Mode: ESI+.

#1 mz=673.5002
strong (>30%): 673.503 [C39H70NaO7+ (precursor)]
medium (5-30%): 335.217 [C18H32NaO4+] 671.486
weak (<5%): 158.969
Result: Tentative composition C39H70NaO7+. Retention 9.8 min.

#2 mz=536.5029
strong (>30%): 262.251 [C18H32N+]
medium (5-30%): 250.250 263.255 280.262 [C18H34NO+]
weak (<5%): 93.071 129.988 251.252 256.268 264.263 281.265 282.278 488.481 518.493 519.490
Result: Tentatively the lipid Cer 34:2;O2 (C34H65NO3, [M+H]+). Estimated probability 0.54. Retention 10.3 min.

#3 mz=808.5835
strong (>30%): 146.981 [C2H5NaO4P+] 184.072 623.501 625.518 747.495 749.509 [C41H75NaO8P+ (C3H9N lost)] 806.569 808.583 [C44H84NNaO8P+ (precursor)]
medium (5-30%): 86.099 164.993 207.997 [C3H8NNaO6P+] 601.519 602.523 603.536 604.538 624.506 626.520 748.497 750.515 751.519
weak (<5%): 147.985 627.531
Result: Tentative composition C44H84NNaO8P+. Estimated probability 0.52. Retention 9.9 min.

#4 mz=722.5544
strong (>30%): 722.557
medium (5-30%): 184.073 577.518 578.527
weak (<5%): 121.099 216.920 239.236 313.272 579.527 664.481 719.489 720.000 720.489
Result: Candidate ion formulas, none certain: C40H77NNaO8+ 0.18. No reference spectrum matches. Retention 9.9 min.

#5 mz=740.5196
strong (>30%): 164.008 [C2H8NNaO4P+] 184.071 597.484 599.503 738.549 740.524 [C39H76NNaO8P+ (precursor)]
medium (5-30%): 120.966 146.981 [C2H5NaO4P+] 185.072 311.256 361.272 577.522 578.520 598.492 600.503 603.532 [C37H72NaO4+] 697.479 [C37H71NaO8P+ (C2H5N lost)] 698.480 736.818 737.152 737.497 737.831
Result: Tentative composition C39H76NNaO8P+. A better scan would help confirm this. Estimated probability 0.78. Retention 9.7 min.

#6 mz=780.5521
strong (>30%): 146.981 [C2H5NaO4P+] 184.072 597.486 721.480 [C39H71NaO8P+ (C3H9N lost)] 780.552 [C42H80NNaO8P+ (precursor)]
medium (5-30%): 86.098 164.993 [C2H7NaO5P+] 575.500 576.511 577.519 598.488 599.501 600.506 722.482 [C39H72NaO8P+•] 723.494 [C39H73NaO8P+ (C3H7N lost)] 724.500
weak (<5%): 389.304 390.308 441.239 465.236 578.526 594.454
Result: Ion C42H80NNaO8P+, likely [M+Na]+ of C42H80NO8P; structure open. Estimated probability 0.73. Retention 10.0 min.

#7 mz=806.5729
strong (>30%): 146.982 184.072 623.501 749.506 [C43H74O8P+ (C3H7N lost)] 806.569 [C46H81NO8P+ (precursor)]
medium (5-30%): 86.098 226.948 373.209 415.219 601.510 603.535 [C39H71O4+] 604.549 621.486 624.511 625.512 626.522 [C37H73NO4P+] 744.462 747.496 [C43H72O8P+ (C3H9N lost)] 748.492 [C42H71NO8P+ (C4H10 lost)] 750.513 [C43H75O8P+•] 803.553 804.534
Result: Tentative composition C46H81NO8P+. Estimated probability 0.63. Retention 10.3 min.

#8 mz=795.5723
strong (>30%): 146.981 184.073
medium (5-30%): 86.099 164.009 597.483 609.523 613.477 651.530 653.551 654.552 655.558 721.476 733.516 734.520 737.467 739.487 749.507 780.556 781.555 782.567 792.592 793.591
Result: Tentative composition C45H81NO8P+. What was isolated is the M+1 isotope of that ion. Estimated probability 0.66. Retention 9.7 min.

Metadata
Source: Mus musculus
MS platform: impact
Preparation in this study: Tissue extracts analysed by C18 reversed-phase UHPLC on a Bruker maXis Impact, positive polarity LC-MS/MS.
This injection: treatment: GBS colonization; method: C18 RP-UHPLC positive maXis Impact; material: uterus
Keywords: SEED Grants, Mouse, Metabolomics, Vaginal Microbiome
